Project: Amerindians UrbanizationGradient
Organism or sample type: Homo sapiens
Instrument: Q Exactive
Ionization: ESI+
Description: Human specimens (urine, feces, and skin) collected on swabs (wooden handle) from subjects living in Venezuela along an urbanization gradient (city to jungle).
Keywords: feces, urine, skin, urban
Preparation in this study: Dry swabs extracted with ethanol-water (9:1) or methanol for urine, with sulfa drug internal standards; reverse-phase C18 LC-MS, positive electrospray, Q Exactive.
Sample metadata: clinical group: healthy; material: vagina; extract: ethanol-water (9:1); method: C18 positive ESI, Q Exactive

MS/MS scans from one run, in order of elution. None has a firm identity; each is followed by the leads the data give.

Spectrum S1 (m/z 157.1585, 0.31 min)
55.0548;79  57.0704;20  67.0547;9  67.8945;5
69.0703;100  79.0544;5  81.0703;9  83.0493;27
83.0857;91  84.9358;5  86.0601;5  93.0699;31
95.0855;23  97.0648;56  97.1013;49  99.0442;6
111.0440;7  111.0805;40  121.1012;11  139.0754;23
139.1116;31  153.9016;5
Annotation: Likely formula C10H20O ([M+H]+, ion C10H21O+). Estimated probability 1.00.
Assigned peaks: 97.1013 C7H13+ loss of C3H8O | 95.0855 C7H11+ loss of C3H10O | 83.0857 C6H11+ loss of C4H10O | 81.0703 C6H9+ loss of C4H12O | 69.0703 C5H9+ loss of C5H12O | 67.0547 C5H7+ loss of C5H14O | 57.0704 C4H9+ | 55.0548 C4H7+

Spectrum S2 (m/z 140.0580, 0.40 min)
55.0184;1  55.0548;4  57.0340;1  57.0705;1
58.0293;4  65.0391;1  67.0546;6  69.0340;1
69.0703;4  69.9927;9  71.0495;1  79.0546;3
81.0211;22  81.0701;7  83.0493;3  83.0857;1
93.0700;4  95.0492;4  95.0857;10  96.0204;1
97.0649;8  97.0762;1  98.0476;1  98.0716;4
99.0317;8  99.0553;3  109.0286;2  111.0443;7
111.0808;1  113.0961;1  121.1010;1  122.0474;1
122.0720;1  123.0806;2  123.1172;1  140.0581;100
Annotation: Low-mass fragments fit 111.0443 C6H7O2+, 109.0286 C6H5O2+, 99.0553 C4H7N2O+, 69.0340 C4H5O+, 67.0546 C5H7+, 65.0391 C5H5+.

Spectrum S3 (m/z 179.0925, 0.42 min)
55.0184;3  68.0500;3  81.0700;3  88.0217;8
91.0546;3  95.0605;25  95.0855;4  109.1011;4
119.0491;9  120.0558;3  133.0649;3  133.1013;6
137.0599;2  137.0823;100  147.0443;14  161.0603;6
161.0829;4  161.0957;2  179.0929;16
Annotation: Likely formula C8H10N4O ([M+H]+, ion C8H11N4O+). A better scan would help confirm this. Estimated probability 0.84.
Assigned peaks: 179.0929 C8H11N4O+ (precursor) | 137.0823 C6H9N4+ loss of C2H2O | 95.0605 C5H7N2+ loss of C3H4N2O

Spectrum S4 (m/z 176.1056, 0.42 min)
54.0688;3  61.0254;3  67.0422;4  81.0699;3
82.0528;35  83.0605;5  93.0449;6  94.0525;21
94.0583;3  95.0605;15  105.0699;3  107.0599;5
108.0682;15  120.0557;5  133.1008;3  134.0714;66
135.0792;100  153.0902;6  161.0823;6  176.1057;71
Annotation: Ion formula probably C9H15NNaO+. Another ion of the same compound would help confirm this.

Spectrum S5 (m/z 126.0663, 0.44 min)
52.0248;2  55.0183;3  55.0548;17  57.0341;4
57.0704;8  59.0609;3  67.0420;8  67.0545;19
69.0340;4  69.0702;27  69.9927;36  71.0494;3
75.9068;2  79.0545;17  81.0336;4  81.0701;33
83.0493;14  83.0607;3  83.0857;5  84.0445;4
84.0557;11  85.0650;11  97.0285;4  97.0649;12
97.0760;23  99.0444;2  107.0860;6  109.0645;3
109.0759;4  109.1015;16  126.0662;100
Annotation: Composition C5H8N3O+; not identified further. A better scan would help confirm this.

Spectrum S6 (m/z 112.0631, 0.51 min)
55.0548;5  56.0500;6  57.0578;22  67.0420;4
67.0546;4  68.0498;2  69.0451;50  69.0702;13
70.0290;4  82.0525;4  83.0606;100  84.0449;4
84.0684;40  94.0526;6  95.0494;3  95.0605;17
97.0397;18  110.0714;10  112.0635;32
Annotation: Losses from the precursor: CO to 84.0684. Low-mass fragments fit 97.0397 C4H5N2O+, 95.0605 C5H7N2+, 83.0606 C4H7N2+, 69.0451 C3H5N2+, 56.0500 C3H6N+, 55.0548 C4H7+.

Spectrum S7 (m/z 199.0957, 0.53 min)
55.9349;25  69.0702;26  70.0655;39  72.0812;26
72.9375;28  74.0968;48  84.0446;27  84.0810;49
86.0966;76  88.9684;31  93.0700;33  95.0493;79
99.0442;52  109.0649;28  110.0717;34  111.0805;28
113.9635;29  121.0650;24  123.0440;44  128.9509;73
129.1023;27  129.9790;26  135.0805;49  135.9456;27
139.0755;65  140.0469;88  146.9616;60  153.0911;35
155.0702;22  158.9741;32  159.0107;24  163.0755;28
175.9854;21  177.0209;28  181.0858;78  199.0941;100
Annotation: Losses from the precursor: H2O to 181.0858, CH2O2 to 153.0911, C2H4O2 to 139.0755, CH2O2 + H2O to 135.0805. Low-mass fragments fit 121.0650 C8H9O+, 93.0700 C7H9+, 70.0655 C4H8N+, 69.0702 C5H9+.

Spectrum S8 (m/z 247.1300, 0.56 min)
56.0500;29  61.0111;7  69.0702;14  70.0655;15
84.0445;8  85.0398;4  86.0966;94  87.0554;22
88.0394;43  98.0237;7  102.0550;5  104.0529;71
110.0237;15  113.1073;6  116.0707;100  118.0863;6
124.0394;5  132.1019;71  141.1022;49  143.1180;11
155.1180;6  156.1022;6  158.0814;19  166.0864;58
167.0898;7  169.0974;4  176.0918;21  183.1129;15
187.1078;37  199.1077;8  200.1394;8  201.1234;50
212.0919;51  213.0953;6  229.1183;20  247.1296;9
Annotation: [M+H]+ of C10H18N2O5; a weak lead is Asp-Ile, CCC(C)C(NC(=O)C(N)CC(=O)O)C(=O)O or something close to it. Likely class: Carboxylic acids and derivatives. Estimated probability 0.63.
Assigned peaks: 247.1296 C10H19N2O5+ (precursor) | 229.1183 C10H17N2O4+ loss of H2O | 212.0919 C10H14NO4+ loss of H2O + NH3 | 201.1234 C9H17N2O3+ loss of CH2O2 | 199.1077 C9H15N2O3+ loss of CH4O2 | 187.1078 C8H15N2O3+ loss of C2H4O2 | 183.1129 C9H15N2O2+ loss of CH2O2 + H2O | 176.0918 C7H14NO4+ loss of C3H5NO | 169.0974 C8H13N2O2+ loss of C2H6O3 | 166.0864 C9H12NO2+ loss of CH7NO3 | 158.0814 C7H12NO3+ loss of C3H7NO2 | 156.1022 C8H14NO2+ loss of C2H5NO3 | 155.1180 C8H15N2O+ loss of C2H4O4 | 143.1180 C7H15N2O+ | 141.1022 C7H13N2O+ | 132.1019 C6H14NO2+ | 124.0394 C6H6NO2+ | 118.0863 C5H12NO2+ | 116.0707 C5H10NO2+ | 113.1073 C6H13N2+ | 110.0237 C5H4NO2+ | 102.0550 C4H8NO2+ | 98.0237 C4H4NO2+ | 88.0394 C3H6NO2+ | 87.0554 C3H7N2O+ | 86.0966 C5H12N+ | 85.0398 C3H5N2O+ | 84.0445 C4H6NO+ | 70.0655 C4H8N+ | 69.0702 C5H9+ | 56.0500 C3H6N+
Candidates for C10H18N2O5 [M+H]+, with the chance of each: Asp-Ile, CCC(C)C(NC(=O)C(N)CC(=O)O)C(=O)O, p=63% | aspartylleucine, CC(C)CC(NC(=O)C(N)CC(=O)O)C(=O)O, p=11% | something else, p=26%

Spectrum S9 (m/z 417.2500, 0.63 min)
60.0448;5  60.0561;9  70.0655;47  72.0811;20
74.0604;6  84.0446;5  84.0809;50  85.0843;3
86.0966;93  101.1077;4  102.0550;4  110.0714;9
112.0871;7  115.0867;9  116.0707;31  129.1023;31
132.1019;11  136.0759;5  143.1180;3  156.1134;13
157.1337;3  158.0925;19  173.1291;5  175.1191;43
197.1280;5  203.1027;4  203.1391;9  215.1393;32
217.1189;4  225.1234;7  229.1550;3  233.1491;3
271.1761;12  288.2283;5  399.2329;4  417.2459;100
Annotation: Low-mass fragments fit 158.0925 C6H12N3O2+, 116.0707 C5H10NO2+, 115.0867 C5H11N2O+, 86.0966 C5H12N+, 84.0809 C5H10N+, 84.0446 C4H6NO+, 74.0604 C3H8NO+, 72.0811 C4H10N+, 70.0655 C4H8N+, 60.0448 C2H6NO+. Formula candidates: C22H33N4O4+ (100% of fragment height).

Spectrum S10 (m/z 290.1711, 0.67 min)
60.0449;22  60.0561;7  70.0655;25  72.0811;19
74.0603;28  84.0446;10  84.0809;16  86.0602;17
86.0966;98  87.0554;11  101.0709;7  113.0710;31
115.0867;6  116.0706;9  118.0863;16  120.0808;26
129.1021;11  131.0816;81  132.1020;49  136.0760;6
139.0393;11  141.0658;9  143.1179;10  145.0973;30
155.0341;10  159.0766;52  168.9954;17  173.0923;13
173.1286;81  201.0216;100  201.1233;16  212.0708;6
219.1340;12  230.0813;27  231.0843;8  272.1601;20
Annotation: Likely formula C12H23N3O5 ([M+H]+, ion C12H24N3O5+). Estimated probability 0.87.
Assigned peaks: 272.1601 C12H22N3O4+ loss of H2O | 219.1340 C9H19N2O4+ loss of C3H5NO | 201.1233 C9H17N2O3+ loss of C3H7NO2 | 173.1286 C8H17N2O2+ | 173.0923 C7H13N2O3+ | 159.0766 C6H11N2O3+ | 155.0341 C7H7O4+ | 145.0973 C6H13N2O2+ | 143.1179 C7H15N2O+ | 141.0658 C6H9N2O2+ | 139.0393 C7H7O3+ | 136.0760 C8H10NO+ | 132.1020 C6H14NO2+ | 131.0816 C5H11N2O2+ | 129.1021 C6H13N2O+ | 120.0808 C8H10N+ | 118.0863 C5H12NO2+ | 116.0706 C5H10NO2+ | 115.0867 C5H11N2O+ | 113.0710 C5H9N2O+ | 101.0709 C4H9N2O+ | 87.0554 C3H7N2O+ | 86.0966 C5H12N+ | 86.0602 C4H8NO+ | 84.0809 C5H10N+ | 84.0446 C4H6NO+ | 74.0603 C3H8NO+ | 72.0811 C4H10N+ | 70.0655 C4H8N+ | 60.0449 C2H6NO+

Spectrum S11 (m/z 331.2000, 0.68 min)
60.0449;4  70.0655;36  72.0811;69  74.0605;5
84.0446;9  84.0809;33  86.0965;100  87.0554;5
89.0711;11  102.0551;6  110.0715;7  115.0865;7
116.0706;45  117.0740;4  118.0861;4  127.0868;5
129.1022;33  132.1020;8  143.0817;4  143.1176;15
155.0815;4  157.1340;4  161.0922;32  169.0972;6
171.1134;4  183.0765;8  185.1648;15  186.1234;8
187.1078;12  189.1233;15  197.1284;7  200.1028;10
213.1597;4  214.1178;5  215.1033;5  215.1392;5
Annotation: Likely formula C14H26N4O5 ([M+H]+, ion C14H27N4O5+). Estimated probability 0.85.
Assigned peaks: 215.1392 C10H19N2O3+ | 215.1033 C9H15N2O4+ | 214.1178 C9H16N3O3+ | 213.1597 C11H21N2O2+ | 200.1028 C8H14N3O3+ | 197.1284 C10H17N2O2+ | 189.1233 C8H17N2O3+ | 187.1078 C8H15N2O3+ | 186.1234 C8H16N3O2+ | 185.1648 C10H21N2O+ | 183.0765 C8H11N2O3+ | 169.0972 C8H13N2O2+ | 161.0922 C6H13N2O3+ | 155.0815 C7H11N2O2+ | 143.1176 C7H15N2O+ | 132.1020 C6H14NO2+ | 129.1022 C6H13N2O+ | 127.0868 C6H11N2O+ | 118.0861 C5H12NO2+ | 116.0706 C5H10NO2+ | 115.0865 C5H11N2O+ | 110.0715 C5H8N3+ | 102.0551 C4H8NO2+ | 89.0711 C3H9N2O+ | 87.0554 C3H7N2O+ | 86.0965 C5H12N+ | 84.0809 C5H10N+ | 84.0446 C4H6NO+ | 74.0605 C3H8NO+ | 72.0811 C4H10N+ | 70.0655 C4H8N+ | 60.0449 C2H6NO+

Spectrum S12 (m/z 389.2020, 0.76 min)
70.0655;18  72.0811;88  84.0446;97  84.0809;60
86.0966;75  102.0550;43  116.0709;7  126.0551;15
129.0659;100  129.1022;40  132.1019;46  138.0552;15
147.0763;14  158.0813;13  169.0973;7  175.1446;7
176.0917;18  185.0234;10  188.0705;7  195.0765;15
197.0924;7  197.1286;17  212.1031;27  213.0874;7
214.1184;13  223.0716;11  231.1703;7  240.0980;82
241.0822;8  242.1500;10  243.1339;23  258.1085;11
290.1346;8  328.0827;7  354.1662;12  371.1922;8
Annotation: Likely formula C16H28N4O7 ([M+H]+, ion C16H29N4O7+). A better scan would help confirm this. Estimated probability 0.82.
Assigned peaks: 371.1922 C16H27N4O6+ loss of H2O | 354.1662 C16H24N3O6+ loss of H2O + NH3 | 290.1346 C11H20N3O6+ loss of C5H9NO | 258.1085 C10H16N3O5+ | 243.1339 C11H19N2O4+ | 242.1500 C11H20N3O3+ | 241.0822 C10H13N2O5+ | 240.0980 C10H14N3O4+ | 231.1703 C11H23N2O3+ | 214.1184 C9H16N3O3+ | 213.0874 C9H13N2O4+ | 212.1031 C9H14N3O3+ | 197.1286 C10H17N2O2+ | 197.0924 C9H13N2O3+ | 195.0765 C9H11N2O3+ | 188.0705 C11H10NO2+ | 176.0917 C7H14NO4+ | 175.1446 C8H19N2O2+ | 169.0973 C8H13N2O2+ | 158.0813 C7H12NO3+ | 147.0763 C5H11N2O3+ | 138.0552 C7H8NO2+ | 132.1019 C6H14NO2+ | 129.1022 C6H13N2O+ | 129.0659 C5H9N2O2+ | 126.0551 C6H8NO2+ | 116.0709 C5H10NO2+ | 102.0550 C4H8NO2+ | 86.0966 C5H12N+ | 84.0809 C5H10N+ | 84.0446 C4H6NO+ | 72.0811 C4H10N+ | 70.0655 C4H8N+

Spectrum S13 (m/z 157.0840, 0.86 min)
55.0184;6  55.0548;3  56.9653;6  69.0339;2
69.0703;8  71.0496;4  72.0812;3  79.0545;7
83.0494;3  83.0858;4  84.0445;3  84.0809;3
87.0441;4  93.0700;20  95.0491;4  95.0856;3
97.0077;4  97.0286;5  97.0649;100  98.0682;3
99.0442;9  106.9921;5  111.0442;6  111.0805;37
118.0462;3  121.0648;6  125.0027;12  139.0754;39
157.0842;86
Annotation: Ion formula probably C6H14NaO3+. A better scan would help confirm this.

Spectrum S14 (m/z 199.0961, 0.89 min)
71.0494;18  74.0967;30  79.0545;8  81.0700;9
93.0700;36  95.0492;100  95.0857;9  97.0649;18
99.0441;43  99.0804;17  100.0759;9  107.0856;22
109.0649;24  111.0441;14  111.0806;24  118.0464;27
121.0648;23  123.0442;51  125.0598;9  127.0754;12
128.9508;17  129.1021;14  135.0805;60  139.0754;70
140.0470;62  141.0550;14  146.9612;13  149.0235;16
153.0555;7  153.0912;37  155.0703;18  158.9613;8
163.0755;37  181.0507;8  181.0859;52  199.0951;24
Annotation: Losses from the precursor: H2O to 181.0859, 2 H2O to 163.0755, C2H4O2 to 139.0754, CH2O2 + H2O to 135.0805. Low-mass fragments fit 153.0555 C8H9O3+, 141.0550 C7H9O3+, 107.0856 C8H11+, 95.0857 C7H11+, 93.0700 C7H9+, 81.0700 C6H9+, 79.0545 C6H7+, 71.0494 C4H7O+.

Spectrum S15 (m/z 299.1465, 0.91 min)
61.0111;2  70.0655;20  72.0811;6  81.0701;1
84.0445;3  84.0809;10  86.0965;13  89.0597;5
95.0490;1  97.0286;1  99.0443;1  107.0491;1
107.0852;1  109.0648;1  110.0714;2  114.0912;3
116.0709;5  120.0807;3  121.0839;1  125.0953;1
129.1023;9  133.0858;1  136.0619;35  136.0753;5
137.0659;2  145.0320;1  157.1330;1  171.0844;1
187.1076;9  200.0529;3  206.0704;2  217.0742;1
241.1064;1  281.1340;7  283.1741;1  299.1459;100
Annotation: Low-mass fragments fit 120.0807 C8H10N+, 116.0709 C5H10NO2+, 89.0597 C4H9O2+, 86.0965 C5H12N+, 84.0809 C5H10N+, 84.0445 C4H6NO+, 72.0811 C4H10N+, 70.0655 C4H8N+.

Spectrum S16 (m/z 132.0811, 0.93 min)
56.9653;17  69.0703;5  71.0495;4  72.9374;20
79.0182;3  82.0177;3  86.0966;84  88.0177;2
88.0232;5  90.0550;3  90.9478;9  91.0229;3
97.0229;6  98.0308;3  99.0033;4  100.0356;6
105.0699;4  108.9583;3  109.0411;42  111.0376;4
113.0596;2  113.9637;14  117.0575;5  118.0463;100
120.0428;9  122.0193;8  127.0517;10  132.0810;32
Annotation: Ion formula probably C9H10N+. A better scan would help confirm this. Much of the strong signal is not assigned to this ion.
